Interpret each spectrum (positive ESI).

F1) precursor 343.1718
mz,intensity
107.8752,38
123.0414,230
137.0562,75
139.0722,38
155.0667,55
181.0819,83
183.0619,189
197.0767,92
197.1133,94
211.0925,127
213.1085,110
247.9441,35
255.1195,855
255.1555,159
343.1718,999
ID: Ion C15H28NaO7+, likely [M+Na]+ of C15H28O7; structure open. A better scan would help confirm this. Confidence 0.79. Elutes at 4.7 min.
Assigned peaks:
  m/z 123.0414 C5H8NaO2+
  m/z 137.0562 C6H10NaO2+
  m/z 139.0722 C6H12NaO2+
  m/z 155.0667 C6H12NaO3+
  m/z 181.0819 C8H14NaO3+
  m/z 183.0619 C7H12NaO4+
  m/z 197.0767 C8H14NaO4+
  m/z 197.1133 C9H18NaO3+
  m/z 211.0925 C9H16NaO4+
  m/z 213.1085 C9H18NaO4+
  m/z 255.1195 C11H20NaO5+ (loss of C4H8O2)
  m/z 255.1555 C12H24NaO4+ (loss of C3H4O3)
  m/z 343.1718 C15H28NaO7+ precursor

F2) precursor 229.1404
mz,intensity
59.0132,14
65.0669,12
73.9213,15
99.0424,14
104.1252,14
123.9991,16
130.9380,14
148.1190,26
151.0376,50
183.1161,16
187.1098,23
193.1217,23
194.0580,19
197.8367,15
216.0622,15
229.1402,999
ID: The ion is C10H22NaO4+. This ion alone may not settle the call. Elutes at 4.8 min.

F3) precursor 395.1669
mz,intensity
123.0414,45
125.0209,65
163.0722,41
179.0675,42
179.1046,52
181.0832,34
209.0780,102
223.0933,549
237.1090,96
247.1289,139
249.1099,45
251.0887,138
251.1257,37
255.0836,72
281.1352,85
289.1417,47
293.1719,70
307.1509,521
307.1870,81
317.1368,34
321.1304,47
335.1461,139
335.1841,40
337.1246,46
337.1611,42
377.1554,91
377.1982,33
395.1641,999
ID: Ion C18H28NaO8+, likely [M+Na]+ of C18H28O8; structure open. Confidence 0.78. Elutes at 4.9 min.
Assigned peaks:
  m/z 123.0414 C5H8NaO2+
  m/z 125.0209 C4H6NaO3+
  m/z 163.0722 C8H12NaO2+
  m/z 179.0675 C8H12NaO3+
  m/z 179.1046 C9H16NaO2+
  m/z 181.0832 C8H14NaO3+
  m/z 209.0780 C9H14NaO4+
  m/z 223.0933 C10H16NaO4+
  m/z 237.1090 C11H18NaO4+
  m/z 247.1289 C13H20NaO3+
  m/z 251.0887 C11H16NaO5+
  m/z 255.0836 C10H16NaO6+
  m/z 281.1352 C13H22NaO5+
  m/z 289.1417 C17H21O4+
  m/z 293.1719 C15H26NaO4+
  m/z 307.1509 C15H24NaO5+ (loss of C3H4O3)
  m/z 307.1870 C16H28NaO4+ (loss of C2O4)
  m/z 317.1368 C18H21O5+ (loss of H7NaO3)
  m/z 321.1304 C15H22NaO6+ (loss of C3H6O2)
  m/z 335.1461 C16H24NaO6+ (loss of C2H4O2)
  m/z 337.1246 C15H22NaO7+ (loss of C3H6O)
  m/z 337.1611 C16H26NaO6+ (loss of C2H2O2)
  m/z 377.1554 C18H26NaO7+ (loss of H2O)
  m/z 395.1641 C18H28NaO8+ precursor

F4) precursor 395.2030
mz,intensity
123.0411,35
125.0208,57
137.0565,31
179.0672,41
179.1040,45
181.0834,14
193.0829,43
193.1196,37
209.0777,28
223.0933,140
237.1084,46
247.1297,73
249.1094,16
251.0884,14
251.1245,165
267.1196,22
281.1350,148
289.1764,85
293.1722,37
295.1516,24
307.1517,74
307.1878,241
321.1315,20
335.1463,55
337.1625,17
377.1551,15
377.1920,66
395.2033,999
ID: Ion C19H32NaO7+, likely [M+Na]+ of C19H32O7; structure open. Confidence 0.92. Elutes at 5.0 min.
Assigned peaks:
  m/z 123.0411 C5H8NaO2+
  m/z 125.0208 C4H6NaO3+
  m/z 137.0565 C6H10NaO2+
  m/z 179.0672 C8H12NaO3+
  m/z 179.1040 C9H16NaO2+
  m/z 181.0834 C8H14NaO3+
  m/z 193.0829 C9H14NaO3+
  m/z 193.1196 C10H18NaO2+
  m/z 209.0777 C9H14NaO4+
  m/z 223.0933 C10H16NaO4+
  m/z 237.1084 C11H18NaO4+
  m/z 247.1297 C13H20NaO3+
  m/z 249.1094 C12H18NaO4+
  m/z 251.0884 C11H16NaO5+
  m/z 251.1245 C12H20NaO4+
  m/z 267.1196 C12H20NaO5+
  m/z 281.1350 C13H22NaO5+
  m/z 289.1764 C16H26NaO3+
  m/z 293.1722 C15H26NaO4+
  m/z 377.1920 C19H30NaO6+ (loss of H2O)
  m/z 395.2033 C19H32NaO7+ precursor

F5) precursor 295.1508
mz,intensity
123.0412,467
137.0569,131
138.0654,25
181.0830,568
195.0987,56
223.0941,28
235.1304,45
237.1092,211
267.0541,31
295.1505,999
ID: Best ion formula, uncertain: C14H24NaO5+. Confidence 0.75. Elutes at 5.0 min.
Assigned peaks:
  m/z 123.0412 C5H8NaO2+
  m/z 137.0569 C6H10NaO2+
  m/z 181.0830 C8H14NaO3+
  m/z 195.0987 C9H16NaO3+
  m/z 223.0941 C10H16NaO4+ (loss of C4H8O)
  m/z 235.1304 C12H20NaO3+ (loss of C2H4O2)
  m/z 237.1092 C11H18NaO4+ (loss of C3H6O)
  m/z 295.1505 C14H24NaO5+ precursor

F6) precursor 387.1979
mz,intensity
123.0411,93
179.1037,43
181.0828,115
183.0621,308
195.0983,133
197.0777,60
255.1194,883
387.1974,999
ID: Ion C17H32NaO8+, likely [M+Na]+ of C17H32O8; structure open. Class: Fatty Acyls. Confidence 0.89. Elutes at 5.0 min.
Assigned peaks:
  m/z 123.0411 C5H8NaO2+
  m/z 179.1037 C9H16NaO2+
  m/z 181.0828 C8H14NaO3+
  m/z 183.0621 C7H12NaO4+
  m/z 195.0983 C9H16NaO3+
  m/z 197.0777 C8H14NaO4+
  m/z 255.1194 C11H20NaO5+
  m/z 387.1974 C17H32NaO8+ precursor

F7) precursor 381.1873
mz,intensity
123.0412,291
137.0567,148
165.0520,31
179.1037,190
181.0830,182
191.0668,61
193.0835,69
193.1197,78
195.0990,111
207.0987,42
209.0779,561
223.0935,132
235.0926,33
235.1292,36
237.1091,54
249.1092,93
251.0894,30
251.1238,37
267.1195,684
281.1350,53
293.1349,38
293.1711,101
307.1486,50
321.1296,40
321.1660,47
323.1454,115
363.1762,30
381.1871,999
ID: Ion C18H30NaO7+, likely [M+Na]+ of C18H30O7; structure open. Confidence 0.86. Elutes at 5.2 min.
Assigned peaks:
  m/z 123.0412 C5H8NaO2+
  m/z 137.0567 C6H10NaO2+
  m/z 165.0520 C7H10NaO3+
  m/z 179.1037 C9H16NaO2+
  m/z 181.0830 C8H14NaO3+
  m/z 191.0668 C9H12NaO3+
  m/z 193.0835 C9H14NaO3+
  m/z 193.1197 C10H18NaO2+
  m/z 195.0990 C9H16NaO3+
  m/z 207.0987 C10H16NaO3+
  m/z 209.0779 C9H14NaO4+
  m/z 223.0935 C10H16NaO4+
  m/z 235.0926 C11H16NaO4+
  m/z 235.1292 C12H20NaO3+
  m/z 237.1091 C11H18NaO4+
  m/z 249.1092 C12H18NaO4+
  m/z 251.1238 C12H20NaO4+
  m/z 267.1195 C12H20NaO5+
  m/z 281.1350 C13H22NaO5+
  m/z 293.1349 C14H22NaO5+ (loss of C4H8O2)
  m/z 293.1711 C15H26NaO4+ (loss of C3H4O3)
  m/z 321.1296 C15H22NaO6+ (loss of C3H8O)
  m/z 321.1660 C16H26NaO5+ (loss of C2H4O2)
  m/z 323.1454 C15H24NaO6+ (loss of C3H6O)
  m/z 363.1762 C18H28NaO6+ (loss of H2O)
  m/z 381.1871 C18H30NaO7+ precursor

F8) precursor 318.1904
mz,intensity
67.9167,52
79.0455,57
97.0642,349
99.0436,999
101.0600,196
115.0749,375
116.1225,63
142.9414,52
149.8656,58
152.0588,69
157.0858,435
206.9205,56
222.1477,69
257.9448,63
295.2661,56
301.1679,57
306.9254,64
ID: Ion C15H28NO6+, likely [M+NH4]+ of C15H24O6; structure open. Confidence 0.89. Elutes at 5.4 min.
Assigned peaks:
  m/z 97.0642 C6H9O+
  m/z 99.0436 C5H7O2+
  m/z 101.0600 C5H9O2+
  m/z 115.0749 C6H11O2+
  m/z 157.0858 C8H13O3+
  m/z 222.1477 C13H20NO2+ (loss of C2H8O4)

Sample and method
Instrument: LTQ Orbitrap Elite
This injection: run type: standard; material: sea spray aerosol on filter
Study: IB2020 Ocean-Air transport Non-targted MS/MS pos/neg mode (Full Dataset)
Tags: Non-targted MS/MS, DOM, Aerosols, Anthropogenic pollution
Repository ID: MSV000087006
